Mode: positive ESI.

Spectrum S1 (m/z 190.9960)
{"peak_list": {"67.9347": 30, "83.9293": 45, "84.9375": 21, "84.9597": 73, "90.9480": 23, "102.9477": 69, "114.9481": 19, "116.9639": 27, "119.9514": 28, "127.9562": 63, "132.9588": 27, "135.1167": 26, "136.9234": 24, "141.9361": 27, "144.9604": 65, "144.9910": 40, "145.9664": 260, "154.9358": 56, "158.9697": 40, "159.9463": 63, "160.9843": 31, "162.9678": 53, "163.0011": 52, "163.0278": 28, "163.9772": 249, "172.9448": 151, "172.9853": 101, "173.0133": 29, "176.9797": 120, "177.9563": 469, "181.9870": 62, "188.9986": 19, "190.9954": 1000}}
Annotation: Likely inorganic or metal-containing ion. It comes off at 0.4 min.

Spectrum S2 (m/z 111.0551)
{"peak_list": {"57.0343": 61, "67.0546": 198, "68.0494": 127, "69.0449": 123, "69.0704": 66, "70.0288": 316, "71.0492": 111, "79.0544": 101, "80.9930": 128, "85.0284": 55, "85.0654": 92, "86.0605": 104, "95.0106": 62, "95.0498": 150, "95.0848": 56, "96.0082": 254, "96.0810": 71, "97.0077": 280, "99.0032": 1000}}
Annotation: Ion formula probably C5H7N2O+. A better scan would help confirm this. Much of the strong signal is not assigned to this ion. It comes off at 0.4 min.

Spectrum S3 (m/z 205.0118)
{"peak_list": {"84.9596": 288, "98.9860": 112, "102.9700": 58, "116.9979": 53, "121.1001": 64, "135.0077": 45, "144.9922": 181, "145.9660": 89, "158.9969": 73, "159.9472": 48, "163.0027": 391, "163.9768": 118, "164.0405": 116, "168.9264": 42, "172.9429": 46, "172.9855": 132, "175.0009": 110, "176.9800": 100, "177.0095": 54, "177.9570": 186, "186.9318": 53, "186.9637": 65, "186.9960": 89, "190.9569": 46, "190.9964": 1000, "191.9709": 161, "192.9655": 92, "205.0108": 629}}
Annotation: Likely inorganic or metal-containing ion. It comes off at 0.4 min.

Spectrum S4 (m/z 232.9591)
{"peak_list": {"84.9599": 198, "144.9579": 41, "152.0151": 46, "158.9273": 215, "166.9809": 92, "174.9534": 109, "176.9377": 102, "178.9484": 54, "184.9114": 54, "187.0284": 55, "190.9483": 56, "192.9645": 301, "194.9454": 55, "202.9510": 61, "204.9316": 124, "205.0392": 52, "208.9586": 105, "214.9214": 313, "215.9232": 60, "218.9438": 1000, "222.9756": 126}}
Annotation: Likely inorganic or metal-containing ion. It comes off at 0.4 min.

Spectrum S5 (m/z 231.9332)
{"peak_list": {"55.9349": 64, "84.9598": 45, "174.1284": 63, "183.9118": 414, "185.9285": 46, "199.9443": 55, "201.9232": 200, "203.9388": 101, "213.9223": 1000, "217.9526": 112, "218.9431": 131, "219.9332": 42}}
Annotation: Likely inorganic or metal-containing ion. It comes off at 0.4 min.

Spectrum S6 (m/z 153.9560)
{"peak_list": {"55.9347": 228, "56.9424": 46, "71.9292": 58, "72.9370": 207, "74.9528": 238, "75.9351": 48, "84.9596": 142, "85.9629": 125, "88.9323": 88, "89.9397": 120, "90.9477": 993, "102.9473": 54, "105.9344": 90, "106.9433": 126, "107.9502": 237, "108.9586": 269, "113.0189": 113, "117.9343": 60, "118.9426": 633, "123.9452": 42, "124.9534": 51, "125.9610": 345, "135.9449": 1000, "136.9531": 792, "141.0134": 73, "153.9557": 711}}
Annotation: Likely inorganic or metal-containing ion. It comes off at 0.5 min.

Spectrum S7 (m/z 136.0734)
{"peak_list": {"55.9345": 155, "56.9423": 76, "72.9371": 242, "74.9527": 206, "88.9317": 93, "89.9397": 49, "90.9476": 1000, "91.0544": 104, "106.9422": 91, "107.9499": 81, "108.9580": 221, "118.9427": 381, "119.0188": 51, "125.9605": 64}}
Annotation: Likely inorganic or metal-containing ion. It comes off at 0.5 min.

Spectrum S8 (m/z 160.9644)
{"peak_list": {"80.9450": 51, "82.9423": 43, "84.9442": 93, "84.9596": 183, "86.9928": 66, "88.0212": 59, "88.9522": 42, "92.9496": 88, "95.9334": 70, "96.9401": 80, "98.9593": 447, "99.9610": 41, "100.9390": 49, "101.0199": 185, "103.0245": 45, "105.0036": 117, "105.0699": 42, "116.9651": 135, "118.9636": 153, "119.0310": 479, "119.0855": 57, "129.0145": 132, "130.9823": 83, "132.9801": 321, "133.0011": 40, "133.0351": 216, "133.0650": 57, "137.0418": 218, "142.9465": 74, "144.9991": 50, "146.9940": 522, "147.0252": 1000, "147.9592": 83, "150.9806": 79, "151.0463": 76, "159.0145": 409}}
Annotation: Likely inorganic or metal-containing ion. A better scan would help confirm this. It comes off at 0.5 min.

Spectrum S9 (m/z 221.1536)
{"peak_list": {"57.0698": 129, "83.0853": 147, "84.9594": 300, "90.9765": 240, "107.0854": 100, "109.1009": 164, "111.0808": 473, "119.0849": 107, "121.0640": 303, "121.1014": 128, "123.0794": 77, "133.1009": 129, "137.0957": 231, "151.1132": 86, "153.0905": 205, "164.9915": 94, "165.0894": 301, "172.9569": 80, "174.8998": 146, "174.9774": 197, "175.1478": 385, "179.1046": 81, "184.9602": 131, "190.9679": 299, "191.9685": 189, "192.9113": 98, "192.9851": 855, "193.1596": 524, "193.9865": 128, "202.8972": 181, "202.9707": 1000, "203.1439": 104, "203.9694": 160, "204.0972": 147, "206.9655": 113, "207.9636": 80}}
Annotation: Ion formula probably C14H21O2+. It comes off at 0.5 min.

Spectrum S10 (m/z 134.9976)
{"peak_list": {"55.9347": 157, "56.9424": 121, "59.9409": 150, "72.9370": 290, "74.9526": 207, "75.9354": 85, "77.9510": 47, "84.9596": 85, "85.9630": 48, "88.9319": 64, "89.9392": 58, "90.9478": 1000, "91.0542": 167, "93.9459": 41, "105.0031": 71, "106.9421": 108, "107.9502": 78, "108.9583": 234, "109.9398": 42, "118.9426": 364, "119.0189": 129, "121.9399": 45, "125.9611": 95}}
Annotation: Likely inorganic or metal-containing ion. It comes off at 0.5 min.

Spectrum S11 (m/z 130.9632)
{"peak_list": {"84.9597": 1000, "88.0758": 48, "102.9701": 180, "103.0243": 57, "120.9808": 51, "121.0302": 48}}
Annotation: Likely inorganic or metal-containing ion. It comes off at 0.5 min.

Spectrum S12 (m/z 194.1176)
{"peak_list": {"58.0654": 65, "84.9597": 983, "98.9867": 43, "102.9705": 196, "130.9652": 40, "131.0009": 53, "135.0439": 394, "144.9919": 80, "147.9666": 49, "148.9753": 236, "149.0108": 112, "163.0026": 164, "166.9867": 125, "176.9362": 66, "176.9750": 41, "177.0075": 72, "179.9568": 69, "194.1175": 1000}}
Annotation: Ion formula C11H16NO2+; adduct and structure open. A better scan would help confirm this. Much of the strong signal is not assigned to this ion. It comes off at 0.5 min.

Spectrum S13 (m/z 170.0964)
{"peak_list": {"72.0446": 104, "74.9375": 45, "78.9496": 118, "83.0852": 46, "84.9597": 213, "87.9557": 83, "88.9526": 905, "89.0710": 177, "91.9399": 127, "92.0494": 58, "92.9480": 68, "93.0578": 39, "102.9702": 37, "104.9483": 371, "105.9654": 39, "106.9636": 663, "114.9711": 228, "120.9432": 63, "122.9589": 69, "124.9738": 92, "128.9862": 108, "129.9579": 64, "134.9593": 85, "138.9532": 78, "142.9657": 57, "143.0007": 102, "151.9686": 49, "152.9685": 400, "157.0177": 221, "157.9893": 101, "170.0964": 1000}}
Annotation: Ion formula probably C12H12N+. Much of the strong signal is not assigned to this ion. It comes off at 0.5 min.

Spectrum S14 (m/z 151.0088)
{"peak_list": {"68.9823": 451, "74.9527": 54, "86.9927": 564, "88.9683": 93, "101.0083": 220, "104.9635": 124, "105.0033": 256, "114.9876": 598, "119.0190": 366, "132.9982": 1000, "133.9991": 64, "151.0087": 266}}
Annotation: Probably not a sample metabolite as such: magnesium adduct ion, MgC2H7O6+. It comes off at 0.5 min.

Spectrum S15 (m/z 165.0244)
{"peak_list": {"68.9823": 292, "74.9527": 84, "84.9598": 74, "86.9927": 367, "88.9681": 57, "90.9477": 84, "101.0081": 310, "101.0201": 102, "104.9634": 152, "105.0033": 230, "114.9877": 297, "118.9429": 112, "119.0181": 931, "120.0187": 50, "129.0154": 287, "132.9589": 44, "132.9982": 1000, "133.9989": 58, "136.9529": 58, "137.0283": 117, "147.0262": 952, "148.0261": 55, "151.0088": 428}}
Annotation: Neutral losses: CH4O to 132.9982, CH2O2 to 119.0181, C2H4O2 to 105.0033, CH2O2 + H2O to 101.0081. It comes off at 0.5 min.

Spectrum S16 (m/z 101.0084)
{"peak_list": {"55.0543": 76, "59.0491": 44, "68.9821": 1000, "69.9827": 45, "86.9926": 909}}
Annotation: Probably not a sample metabolite as such: magnesium adduct ion, MgC2H5O3+. It comes off at 0.5 min.

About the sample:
Sample origin: Mus musculus
Instrument: Q Exactive HF
This injection: material: pancreatic islets
Dataset: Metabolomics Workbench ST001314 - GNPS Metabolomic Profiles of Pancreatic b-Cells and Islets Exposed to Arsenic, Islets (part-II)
